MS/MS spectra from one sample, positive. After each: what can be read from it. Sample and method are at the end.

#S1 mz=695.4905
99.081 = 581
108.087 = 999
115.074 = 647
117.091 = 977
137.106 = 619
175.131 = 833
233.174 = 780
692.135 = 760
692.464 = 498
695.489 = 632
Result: By mass alone: 117.091 C6H13O2+, 99.081 C6H11O+. Elutes at 565 s.

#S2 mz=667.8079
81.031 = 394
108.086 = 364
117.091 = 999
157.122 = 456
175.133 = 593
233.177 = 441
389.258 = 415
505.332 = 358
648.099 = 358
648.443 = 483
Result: By mass alone: 157.122 C9H17O2+, 117.091 C6H13O2+. Elutes at 565 s.

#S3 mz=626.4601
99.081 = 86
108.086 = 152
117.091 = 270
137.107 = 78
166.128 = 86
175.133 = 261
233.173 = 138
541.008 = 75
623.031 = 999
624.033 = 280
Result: By mass alone: 137.107 C8H13N2+, 117.091 C6H13O2+, 99.081 C6H11O+. Elutes at 563 s.

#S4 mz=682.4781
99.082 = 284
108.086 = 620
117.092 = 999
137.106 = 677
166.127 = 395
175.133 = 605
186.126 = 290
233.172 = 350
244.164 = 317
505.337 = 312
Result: No confident match or formula. Elutes at 564 s.

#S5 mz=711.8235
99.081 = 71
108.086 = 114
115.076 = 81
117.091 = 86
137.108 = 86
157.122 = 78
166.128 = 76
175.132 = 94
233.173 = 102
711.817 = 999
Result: By mass alone: 117.091 C6H13O2+, 115.076 C6H11O2+, 99.081 C6H11O+. Elutes at 558 s.

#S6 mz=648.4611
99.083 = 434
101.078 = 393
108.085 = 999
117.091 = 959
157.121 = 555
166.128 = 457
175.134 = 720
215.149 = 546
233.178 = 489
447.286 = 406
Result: By mass alone: 117.091 C6H13O2+. Elutes at 555 s.

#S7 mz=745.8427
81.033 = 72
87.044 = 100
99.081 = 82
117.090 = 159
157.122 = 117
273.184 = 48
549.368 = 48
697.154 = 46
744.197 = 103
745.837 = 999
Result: By mass alone: 157.122 C9H17O2+, 99.081 C6H11O+, 87.044 C4H7O2+. Elutes at 566 s.

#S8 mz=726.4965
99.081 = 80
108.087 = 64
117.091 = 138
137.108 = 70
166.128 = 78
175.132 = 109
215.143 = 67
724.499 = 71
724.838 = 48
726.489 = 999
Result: By mass alone: 117.091 C6H13O2+. Elutes at 555 s.

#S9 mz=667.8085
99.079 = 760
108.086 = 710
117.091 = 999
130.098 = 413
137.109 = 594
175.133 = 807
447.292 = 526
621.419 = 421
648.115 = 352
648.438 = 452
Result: By mass alone: 117.091 C6H13O2+. Elutes at 566 s.

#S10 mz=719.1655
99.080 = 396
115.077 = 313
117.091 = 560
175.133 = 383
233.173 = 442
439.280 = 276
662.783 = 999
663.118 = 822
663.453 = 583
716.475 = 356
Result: By mass alone: 117.091 C6H13O2+, 99.080 C6H11O+. Elutes at 560 s.

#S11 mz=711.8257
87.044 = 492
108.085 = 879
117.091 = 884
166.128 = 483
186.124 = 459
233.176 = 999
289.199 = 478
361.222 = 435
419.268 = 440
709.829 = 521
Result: By mass alone: 117.091 C6H13O2+, 87.044 C4H7O2+. Elutes at 556 s.

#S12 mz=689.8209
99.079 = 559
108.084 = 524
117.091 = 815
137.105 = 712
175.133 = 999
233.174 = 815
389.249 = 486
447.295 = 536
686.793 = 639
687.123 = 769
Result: By mass alone: 117.091 C6H13O2+. Elutes at 560 s.

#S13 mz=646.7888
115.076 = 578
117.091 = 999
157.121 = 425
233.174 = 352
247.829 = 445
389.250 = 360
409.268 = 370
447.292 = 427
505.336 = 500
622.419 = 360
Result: By mass alone: 117.091 C6H13O2+. Elutes at 564 s.

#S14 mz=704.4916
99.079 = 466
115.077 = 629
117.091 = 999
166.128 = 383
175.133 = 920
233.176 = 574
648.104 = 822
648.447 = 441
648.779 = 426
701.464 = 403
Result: By mass alone: 117.091 C6H13O2+. Elutes at 560 s.

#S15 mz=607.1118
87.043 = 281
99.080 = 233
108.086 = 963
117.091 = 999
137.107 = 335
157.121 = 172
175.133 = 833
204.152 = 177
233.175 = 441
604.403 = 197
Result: By mass alone: 137.107 C8H13N2+, 117.091 C6H13O2+, 99.080 C6H11O+. Elutes at 554 s.

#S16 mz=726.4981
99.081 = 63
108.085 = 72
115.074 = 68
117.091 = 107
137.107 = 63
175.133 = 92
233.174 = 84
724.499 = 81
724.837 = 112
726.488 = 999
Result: By mass alone: 137.107 C8H13N2+, 117.091 C6H13O2+, 99.081 C6H11O+. Elutes at 555 s.

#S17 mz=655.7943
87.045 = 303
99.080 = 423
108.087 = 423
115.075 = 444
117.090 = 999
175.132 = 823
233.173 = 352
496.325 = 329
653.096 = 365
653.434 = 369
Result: By mass alone: 115.075 C6H11O2+, 99.080 C6H11O+. Elutes at 555 s.

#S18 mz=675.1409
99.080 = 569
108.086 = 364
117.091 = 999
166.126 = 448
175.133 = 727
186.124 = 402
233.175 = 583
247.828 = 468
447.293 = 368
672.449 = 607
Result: By mass alone: 117.091 C6H13O2+, 99.080 C6H11O+. Elutes at 565 s.

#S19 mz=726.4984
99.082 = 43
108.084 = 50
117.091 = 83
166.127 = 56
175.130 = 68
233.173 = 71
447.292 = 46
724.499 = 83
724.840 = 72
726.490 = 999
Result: By mass alone: 117.091 C6H13O2+. Elutes at 556 s.

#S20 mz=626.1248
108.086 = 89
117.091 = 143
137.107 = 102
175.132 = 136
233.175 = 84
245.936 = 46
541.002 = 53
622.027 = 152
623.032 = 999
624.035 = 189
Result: By mass alone: 137.107 C8H13N2+, 117.091 C6H13O2+. Elutes at 562 s.

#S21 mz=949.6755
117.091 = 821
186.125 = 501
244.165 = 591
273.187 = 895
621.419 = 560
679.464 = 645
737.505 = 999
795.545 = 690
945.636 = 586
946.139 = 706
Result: By mass alone: 117.091 C6H13O2+. Elutes at 563 s.

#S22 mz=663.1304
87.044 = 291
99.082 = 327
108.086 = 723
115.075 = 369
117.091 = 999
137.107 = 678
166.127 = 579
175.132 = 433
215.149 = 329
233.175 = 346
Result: By mass alone: 137.107 C8H13N2+, 117.091 C6H13O2+, 115.075 C6H11O2+, 87.044 C4H7O2+. Elutes at 554 s.

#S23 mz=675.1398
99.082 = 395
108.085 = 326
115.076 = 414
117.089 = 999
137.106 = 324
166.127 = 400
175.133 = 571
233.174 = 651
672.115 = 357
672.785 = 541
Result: By mass alone: 115.076 C6H11O2+. Elutes at 566 s.

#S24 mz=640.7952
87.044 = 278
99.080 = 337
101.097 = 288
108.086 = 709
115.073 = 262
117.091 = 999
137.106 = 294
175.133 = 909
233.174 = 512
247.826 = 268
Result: By mass alone: 117.091 C6H13O2+, 99.080 C6H11O+, 87.044 C4H7O2+. Elutes at 557 s.

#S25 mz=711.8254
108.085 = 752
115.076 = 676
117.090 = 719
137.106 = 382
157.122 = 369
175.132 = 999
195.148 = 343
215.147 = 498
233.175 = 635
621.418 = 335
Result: By mass alone: 157.122 C9H17O2+, 115.076 C6H11O2+. Elutes at 557 s.

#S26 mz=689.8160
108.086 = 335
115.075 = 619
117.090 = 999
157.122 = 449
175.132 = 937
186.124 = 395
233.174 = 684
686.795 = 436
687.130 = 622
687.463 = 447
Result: By mass alone: 157.122 C9H17O2+, 115.075 C6H11O2+. Elutes at 561 s.

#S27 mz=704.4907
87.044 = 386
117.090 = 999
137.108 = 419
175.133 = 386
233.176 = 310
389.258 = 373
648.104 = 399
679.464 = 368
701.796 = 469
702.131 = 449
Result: By mass alone: 137.108 C8H13N2+, 87.044 C4H7O2+. Elutes at 558 s.

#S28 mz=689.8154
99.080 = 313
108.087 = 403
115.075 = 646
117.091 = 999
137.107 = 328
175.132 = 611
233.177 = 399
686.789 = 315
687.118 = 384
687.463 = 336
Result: By mass alone: 137.107 C8H13N2+, 117.091 C6H13O2+, 115.075 C6H11O2+. Elutes at 562 s.

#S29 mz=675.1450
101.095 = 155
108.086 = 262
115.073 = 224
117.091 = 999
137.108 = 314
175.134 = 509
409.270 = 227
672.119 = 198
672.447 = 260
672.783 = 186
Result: Best ion formula, uncertain: C36H28NaO12+. This scan alone may not settle the call. Some main peaks are unassigned, so the spectrum may be mixed. Elutes at 564 s.

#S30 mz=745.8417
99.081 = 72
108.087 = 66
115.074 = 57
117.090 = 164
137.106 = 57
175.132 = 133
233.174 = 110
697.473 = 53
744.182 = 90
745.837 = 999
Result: By mass alone: 99.081 C6H11O+. Elutes at 567 s.

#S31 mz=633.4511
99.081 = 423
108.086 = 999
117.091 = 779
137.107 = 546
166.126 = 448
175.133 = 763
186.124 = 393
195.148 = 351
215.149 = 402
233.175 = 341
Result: By mass alone: 137.107 C8H13N2+, 117.091 C6H13O2+, 99.081 C6H11O+. Elutes at 560 s.

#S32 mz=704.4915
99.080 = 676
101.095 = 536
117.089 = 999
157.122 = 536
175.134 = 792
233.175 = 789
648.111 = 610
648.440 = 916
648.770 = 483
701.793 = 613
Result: By mass alone: 157.122 C9H17O2+. Elutes at 559 s.

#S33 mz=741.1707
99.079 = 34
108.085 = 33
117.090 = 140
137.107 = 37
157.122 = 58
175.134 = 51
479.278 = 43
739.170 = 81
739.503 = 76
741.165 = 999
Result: By mass alone: 157.122 C9H17O2+, 137.107 C8H13N2+. Elutes at 557 s.

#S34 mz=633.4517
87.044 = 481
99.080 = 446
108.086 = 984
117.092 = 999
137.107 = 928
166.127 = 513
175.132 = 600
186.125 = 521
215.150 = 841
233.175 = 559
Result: By mass alone: 137.107 C8H13N2+, 99.080 C6H11O+, 87.044 C4H7O2+. Elutes at 561 s.
